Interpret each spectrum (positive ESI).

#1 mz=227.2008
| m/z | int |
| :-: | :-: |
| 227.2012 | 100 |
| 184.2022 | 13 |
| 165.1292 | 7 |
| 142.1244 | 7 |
Best ion formula, uncertain: C14H27O2+. RT = 9.2 min

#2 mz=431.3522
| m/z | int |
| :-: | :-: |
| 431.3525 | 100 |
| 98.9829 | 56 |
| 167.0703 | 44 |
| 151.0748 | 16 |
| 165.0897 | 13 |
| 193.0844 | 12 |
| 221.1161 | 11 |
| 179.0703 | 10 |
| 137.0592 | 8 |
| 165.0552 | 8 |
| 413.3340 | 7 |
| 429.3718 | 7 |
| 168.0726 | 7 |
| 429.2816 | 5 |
Best ion formula, uncertain: C28H47O3+. This scan alone may not settle the call. RT = 9.2 min

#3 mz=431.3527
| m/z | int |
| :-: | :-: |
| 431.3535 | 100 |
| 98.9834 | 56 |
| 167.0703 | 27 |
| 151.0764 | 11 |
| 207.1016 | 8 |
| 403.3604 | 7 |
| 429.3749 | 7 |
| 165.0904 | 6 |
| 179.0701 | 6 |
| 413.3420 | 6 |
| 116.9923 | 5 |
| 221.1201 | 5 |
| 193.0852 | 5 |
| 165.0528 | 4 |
Best ion formula, uncertain: C28H47O3+. This scan alone may not settle the call. RT = 9.2 min

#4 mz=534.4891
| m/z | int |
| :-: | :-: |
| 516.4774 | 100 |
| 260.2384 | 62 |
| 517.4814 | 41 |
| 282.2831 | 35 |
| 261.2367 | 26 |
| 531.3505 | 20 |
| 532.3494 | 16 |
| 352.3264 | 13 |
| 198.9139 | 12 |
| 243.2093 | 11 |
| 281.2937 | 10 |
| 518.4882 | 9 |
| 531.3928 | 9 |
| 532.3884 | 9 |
Ion C34H64NO3+, likely [M+H]+ of C34H63NO3; structure open. RT = 9.2 min

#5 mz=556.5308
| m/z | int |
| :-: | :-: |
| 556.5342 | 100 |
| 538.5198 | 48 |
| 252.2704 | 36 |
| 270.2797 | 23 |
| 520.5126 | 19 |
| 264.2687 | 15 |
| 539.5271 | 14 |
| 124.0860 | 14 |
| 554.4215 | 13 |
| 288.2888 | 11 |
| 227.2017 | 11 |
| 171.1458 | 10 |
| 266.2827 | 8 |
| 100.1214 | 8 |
Losses from the precursor: H2O to 538.5198. No confident formula. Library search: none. RT = 9.3 min

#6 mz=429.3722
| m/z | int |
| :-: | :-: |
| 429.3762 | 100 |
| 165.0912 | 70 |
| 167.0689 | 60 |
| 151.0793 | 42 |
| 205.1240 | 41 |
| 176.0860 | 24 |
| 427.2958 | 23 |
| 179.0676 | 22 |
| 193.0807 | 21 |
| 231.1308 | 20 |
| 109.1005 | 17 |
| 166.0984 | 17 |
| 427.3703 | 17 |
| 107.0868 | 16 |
Low-mass fragments fit 165.0912 C10H13O2+. No confident formula. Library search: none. RT = 9.3 min

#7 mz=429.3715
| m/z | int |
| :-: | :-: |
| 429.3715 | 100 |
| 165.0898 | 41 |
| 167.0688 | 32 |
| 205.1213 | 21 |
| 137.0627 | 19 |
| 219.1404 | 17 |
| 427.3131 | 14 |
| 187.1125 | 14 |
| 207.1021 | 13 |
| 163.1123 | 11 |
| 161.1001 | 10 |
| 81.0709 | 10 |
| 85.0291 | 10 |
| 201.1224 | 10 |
Composition C29H49O2+; not identified further. This scan alone may not settle the call. RT = 9.3 min

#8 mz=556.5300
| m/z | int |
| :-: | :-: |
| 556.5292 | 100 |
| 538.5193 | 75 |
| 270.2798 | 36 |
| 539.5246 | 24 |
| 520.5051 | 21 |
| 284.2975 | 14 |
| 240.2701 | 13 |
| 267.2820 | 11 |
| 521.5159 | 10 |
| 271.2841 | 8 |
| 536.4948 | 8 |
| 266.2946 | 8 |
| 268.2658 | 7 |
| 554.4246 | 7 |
Composition C34H70NO4+; not identified further. This scan alone may not settle the call. RT = 9.3 min

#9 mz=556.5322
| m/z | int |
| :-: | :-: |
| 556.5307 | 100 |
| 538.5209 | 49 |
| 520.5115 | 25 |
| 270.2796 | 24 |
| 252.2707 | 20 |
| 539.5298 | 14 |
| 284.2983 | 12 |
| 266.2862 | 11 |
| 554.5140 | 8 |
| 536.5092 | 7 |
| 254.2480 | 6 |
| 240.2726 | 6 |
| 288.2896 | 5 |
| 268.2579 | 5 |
Best ion formula, uncertain: C34H70NO4+. This scan alone may not settle the call. RT = 9.3 min

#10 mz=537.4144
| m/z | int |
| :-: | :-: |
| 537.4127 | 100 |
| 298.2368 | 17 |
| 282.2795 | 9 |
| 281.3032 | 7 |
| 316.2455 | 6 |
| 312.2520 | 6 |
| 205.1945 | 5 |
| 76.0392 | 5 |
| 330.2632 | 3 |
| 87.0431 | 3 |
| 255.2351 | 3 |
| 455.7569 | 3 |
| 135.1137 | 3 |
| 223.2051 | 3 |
Best ion formula, uncertain: C30H58NaO6+. This ion alone may not settle the call. RT = 9.3 min

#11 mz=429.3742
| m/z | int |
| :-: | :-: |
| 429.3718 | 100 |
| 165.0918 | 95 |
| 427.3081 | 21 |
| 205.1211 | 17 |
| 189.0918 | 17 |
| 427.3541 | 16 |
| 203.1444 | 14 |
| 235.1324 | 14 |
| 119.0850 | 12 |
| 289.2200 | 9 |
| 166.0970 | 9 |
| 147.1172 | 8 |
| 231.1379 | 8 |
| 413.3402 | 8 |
Composition C29H49O2+; not identified further. This scan alone may not settle the call. Estimated probability 0.95. RT = 9.3 min.
Annotated peaks: 119.0850: C9H11+; 147.1172: C11H15+; 165.0918: C10H13O2+; 205.1211: C13H17O2+; 231.1379: C15H19O2+; 413.3402: C28H45O2+ (CH4 lost); 429.3718: C29H49O2+ precursor

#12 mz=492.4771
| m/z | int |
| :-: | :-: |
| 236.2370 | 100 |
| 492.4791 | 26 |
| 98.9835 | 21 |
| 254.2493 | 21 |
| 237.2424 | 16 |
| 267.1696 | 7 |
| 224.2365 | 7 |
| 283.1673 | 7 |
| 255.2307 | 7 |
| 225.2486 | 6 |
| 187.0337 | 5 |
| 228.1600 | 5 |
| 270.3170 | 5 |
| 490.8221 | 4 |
Best ion formula, uncertain: C32H62NO2+. Likely class: Sphingolipids. Estimated probability 0.85. RT = 9.3 min.
Annotated peaks: 224.2365: C15H30N+; 236.2370: C16H30N+; 255.2307: C16H31O2+; 492.4791: C32H62NO2+ precursor

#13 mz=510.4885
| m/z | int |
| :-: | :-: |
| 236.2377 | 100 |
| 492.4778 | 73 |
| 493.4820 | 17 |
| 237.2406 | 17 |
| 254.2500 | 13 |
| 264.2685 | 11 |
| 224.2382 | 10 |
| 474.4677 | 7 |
Ion C32H64NO3+, likely [M+H]+ of C32H63NO3; structure open. This scan alone may not settle the call. Estimated probability 0.92. RT = 9.3 min.
Annotated peaks: 236.2377: C16H30N+; 264.2685: C18H34N+; 474.4677: C32H60NO+ (2 H2O lost); 492.4778: C32H62NO2+ (H2O lost)

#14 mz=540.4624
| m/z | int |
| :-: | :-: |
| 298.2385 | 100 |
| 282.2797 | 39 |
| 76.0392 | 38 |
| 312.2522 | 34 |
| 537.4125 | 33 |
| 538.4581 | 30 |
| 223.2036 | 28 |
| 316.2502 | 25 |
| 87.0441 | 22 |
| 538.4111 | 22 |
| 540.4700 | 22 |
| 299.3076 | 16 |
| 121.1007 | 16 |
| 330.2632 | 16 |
Best ion formula, uncertain: C32H62NO5+. RT = 9.3 min

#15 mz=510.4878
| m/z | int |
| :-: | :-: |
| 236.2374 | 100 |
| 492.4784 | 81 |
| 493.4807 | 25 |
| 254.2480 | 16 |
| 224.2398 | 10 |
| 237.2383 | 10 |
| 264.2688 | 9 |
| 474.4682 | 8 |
Tentatively the lipid Cer 32:1;O2 (C32H63NO3, [M+H]+). Estimated probability 0.55. RT = 9.3 min.
Annotated peaks: 236.2374: C16H30N+; 254.2480: C16H32NO+; 264.2688: C18H34N+

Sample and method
Species: Homo sapiens
Acquired on: maXis impact HD
Sample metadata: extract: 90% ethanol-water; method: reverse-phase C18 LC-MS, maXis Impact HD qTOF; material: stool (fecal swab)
Title: American Gut Phase 1 - Metabolomics
MassIVE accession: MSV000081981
